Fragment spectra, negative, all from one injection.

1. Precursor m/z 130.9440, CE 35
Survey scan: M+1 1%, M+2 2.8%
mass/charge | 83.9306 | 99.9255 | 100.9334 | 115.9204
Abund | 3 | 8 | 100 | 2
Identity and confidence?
Likely inorganic or metal-containing ion. Elutes at 11.1 min.

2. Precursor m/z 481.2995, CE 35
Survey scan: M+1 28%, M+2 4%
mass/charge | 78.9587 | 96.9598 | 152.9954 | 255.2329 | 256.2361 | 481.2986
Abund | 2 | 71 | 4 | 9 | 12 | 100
assignment | - | HO4S- | - | C16H31O2- | - | C27H45O5S- precursor
Identity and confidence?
Tentatively larsucosterol, CC(CCCC(C)(C)O)C1CCC2C3CC=C4CC(OS(=O)(=O)O)CCC4(C)C3CCC12C or a related isomer (C27H46O5S, [M-H]-). Class: Steroids and steroid derivatives. Elutes at 11.1 min.
Ranked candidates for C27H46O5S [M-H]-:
  larsucosterol, CC(CCCC(C)(C)O)C1CCC2C3CC=C4CC(OS(=O)(=O)O)CCC4(C)C3CCC12C (0.30)
  hydroxycholesterol 3-sulfate, CC(C)C(O)CCC(C)C1CCC2C3CC=C4CC(OS(=O)(=O)O)CCC4(C)C3CCC12C (0.06)
  CC(C)CCCC(C)C1CCC2C3CC4OC45CC(OS(=O)(=O)O)CCC5(C)C3CCC12C (0.05)
  hydroxycholesterol 24-sulfate, CC(C)C(CCC(C)C1CCC2C3CC=C4CC(O)CCC4(C)C3CCC12C)OS(=O)(=O)O (0.05)
  other (0.54)

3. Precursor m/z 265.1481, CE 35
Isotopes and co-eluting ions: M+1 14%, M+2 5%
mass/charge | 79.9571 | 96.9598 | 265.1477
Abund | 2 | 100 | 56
assignment | - | HO4S- | C12H25O4S- precursor
What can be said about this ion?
Likely Dodecyl sulfate, CCCCCCCCCCCCOS(=O)(=O)O or a close isomer (C12H26O4S, [M-H]-). Class: Organic sulfuric acids and derivatives. Elutes at 11.1 min.
Ranked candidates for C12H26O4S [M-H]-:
  Dodecyl sulfate, CCCCCCCCCCCCOS(=O)(=O)O (0.80)
  other (0.20)

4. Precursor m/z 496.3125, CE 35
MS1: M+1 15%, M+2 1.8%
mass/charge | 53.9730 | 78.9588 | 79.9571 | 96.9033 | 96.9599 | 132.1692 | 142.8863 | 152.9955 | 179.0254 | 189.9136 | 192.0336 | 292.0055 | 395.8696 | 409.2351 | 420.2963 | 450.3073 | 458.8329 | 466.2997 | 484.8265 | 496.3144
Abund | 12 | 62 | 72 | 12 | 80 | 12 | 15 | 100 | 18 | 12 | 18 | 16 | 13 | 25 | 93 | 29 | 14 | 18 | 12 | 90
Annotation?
Ion formula probably C24H48O8P-. The selected precursor is its M+1 isotope peak. Elutes at 11.1 min.

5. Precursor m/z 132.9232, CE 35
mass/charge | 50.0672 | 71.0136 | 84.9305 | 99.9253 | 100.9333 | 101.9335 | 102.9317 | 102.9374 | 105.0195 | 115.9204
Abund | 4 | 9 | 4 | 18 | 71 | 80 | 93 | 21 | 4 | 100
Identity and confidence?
Likely inorganic or metal-containing ion. Elutes at 11.1 min.

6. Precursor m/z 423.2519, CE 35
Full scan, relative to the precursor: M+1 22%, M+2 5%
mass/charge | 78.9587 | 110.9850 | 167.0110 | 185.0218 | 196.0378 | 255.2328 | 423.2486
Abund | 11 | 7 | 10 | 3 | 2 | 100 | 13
assignment | O3P- | CH4O4P- | C4H8O5P- | - | - | C16H31O2- | C20H40O7P- precursor
Annotation?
Tentatively CCCCCCCCCCCCCCCC(=O)OCC(O)COP(=O)(O)OC or a related isomer (C20H41O7P, [M-H]-). Class: Glycerophospholipids. Elutes at 11.1 min.
Ranked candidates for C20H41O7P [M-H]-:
  CCCCCCCCCCCCCCCC(=O)OCC(O)COP(=O)(O)OC (0.56)
  CCCCCCCCCCCCCCCC(=O)OC(CO)COP(=O)(O)OC (in silico) (0.04)
  (2-methoxy-3-phosphonooxypropyl) hexadecanoate, CCCCCCCCCCCCCCCC(=O)OCC(COP(=O)(O)O)OC (0.04)
  other (0.36)

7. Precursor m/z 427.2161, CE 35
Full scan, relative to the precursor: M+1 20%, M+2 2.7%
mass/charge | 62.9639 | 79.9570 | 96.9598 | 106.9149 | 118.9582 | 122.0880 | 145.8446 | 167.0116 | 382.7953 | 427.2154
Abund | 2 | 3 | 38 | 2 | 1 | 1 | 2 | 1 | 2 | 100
assignment | - | - | HO4S- | - | - | - | - | - | - | C22H35O6S- precursor
What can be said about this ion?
Ion C22H35O6S-, likely [M-H]- of C22H36O6S; structure open. A better scan would help confirm this. Elutes at 11.1 min.

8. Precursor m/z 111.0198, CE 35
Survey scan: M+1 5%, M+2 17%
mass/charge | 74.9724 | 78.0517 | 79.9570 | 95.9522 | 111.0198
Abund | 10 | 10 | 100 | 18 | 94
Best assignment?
Likely inorganic or metal-containing ion. Elutes at 11.1 min.

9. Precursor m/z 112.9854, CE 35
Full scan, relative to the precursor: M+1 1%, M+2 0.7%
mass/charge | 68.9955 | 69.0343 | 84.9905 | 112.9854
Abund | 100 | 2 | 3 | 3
assignment | CF3- loss of CO2 | - | - | C2F3O2- precursor
Which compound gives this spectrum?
Likely Trifluoroacetic acid, O=C(O)C(F)(F)F (C2HF3O2, [M-H]-). Class: Carboxylic acids and derivatives. Elutes at 11.1 min.
Ranked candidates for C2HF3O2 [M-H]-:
  Trifluoroacetic acid, O=C(O)C(F)(F)F (0.81)
  other (0.19)

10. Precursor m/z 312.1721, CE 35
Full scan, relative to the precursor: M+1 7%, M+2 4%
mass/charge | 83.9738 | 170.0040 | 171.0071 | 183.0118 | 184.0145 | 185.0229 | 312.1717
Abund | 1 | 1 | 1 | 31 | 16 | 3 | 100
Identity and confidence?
Ion C17H27O3S-, likely [M-H]- of C17H28O3S; structure open. Class: Benzene and substituted derivatives. The selected precursor is its M+1 isotope peak. Elutes at 11.1 min.

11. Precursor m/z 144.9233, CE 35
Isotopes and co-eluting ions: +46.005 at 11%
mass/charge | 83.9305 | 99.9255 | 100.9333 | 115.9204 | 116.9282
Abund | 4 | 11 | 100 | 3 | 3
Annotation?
Likely inorganic or metal-containing ion. Elutes at 11.1 min.

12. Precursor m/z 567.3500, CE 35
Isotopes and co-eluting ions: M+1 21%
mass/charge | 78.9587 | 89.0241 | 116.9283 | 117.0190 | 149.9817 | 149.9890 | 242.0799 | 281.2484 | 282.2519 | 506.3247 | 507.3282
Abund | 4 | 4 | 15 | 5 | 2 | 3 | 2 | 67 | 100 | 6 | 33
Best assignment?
Composition C27H53NO9P-; not identified further. The selected precursor is its M+1 isotope peak. Elutes at 11.1 min.

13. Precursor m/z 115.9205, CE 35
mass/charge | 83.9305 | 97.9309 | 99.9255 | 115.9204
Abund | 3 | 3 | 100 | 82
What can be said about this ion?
Likely inorganic or metal-containing ion. A better scan would help confirm this. Elutes at 11.1 min.

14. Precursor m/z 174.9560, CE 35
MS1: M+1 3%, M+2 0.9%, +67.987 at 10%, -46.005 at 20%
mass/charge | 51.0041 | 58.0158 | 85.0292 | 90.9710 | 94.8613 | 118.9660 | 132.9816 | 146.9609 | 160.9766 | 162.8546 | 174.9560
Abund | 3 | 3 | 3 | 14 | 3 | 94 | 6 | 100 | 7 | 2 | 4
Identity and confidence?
Reads as calcium adduct ion (CaC3H3O6-). Elutes at 11.1 min.

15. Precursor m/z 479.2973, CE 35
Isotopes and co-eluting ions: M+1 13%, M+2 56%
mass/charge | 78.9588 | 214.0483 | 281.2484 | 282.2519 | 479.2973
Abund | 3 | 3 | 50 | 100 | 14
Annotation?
Composition C23H45NO7P-; not identified further. The selected precursor is its M+1 isotope peak. Elutes at 11.1 min.

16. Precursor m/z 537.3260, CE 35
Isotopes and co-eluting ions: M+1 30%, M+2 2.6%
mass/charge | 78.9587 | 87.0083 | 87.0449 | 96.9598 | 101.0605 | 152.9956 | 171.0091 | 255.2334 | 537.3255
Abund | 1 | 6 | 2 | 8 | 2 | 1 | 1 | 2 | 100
assignment | - | C3H3O3- | C4H7O2- | HO4S- | C5H9O2- | - | - | C16H31O2- | C30H49O6S- precursor
Annotation?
Ion C30H49O6S-, likely [M-H]- of C30H50O6S; structure open. A better scan would help confirm this. Elutes at 11.1 min.
Ranked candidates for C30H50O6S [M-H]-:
  CC(C)=CC(O)CC(C)C1CCC2(C)C3CCC4C(C)(CO)C(OS(=O)(=O)O)CCC45CC35CCC12C (0.12)
  other (0.88)

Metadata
Source: Homo sapiens
Instrument: Thermo Fusion Tribrid Orbitrap
This injection: treatment: before FMT-AID; material: colon biopsy; clinical group: ulcerative colitis; sample source: Biopsy; factor: Pre-FMT; chromatography: Reversed phase; ACQUITY UPLC CSH C18 (100 x 1 mm, 1.7 um)
Project: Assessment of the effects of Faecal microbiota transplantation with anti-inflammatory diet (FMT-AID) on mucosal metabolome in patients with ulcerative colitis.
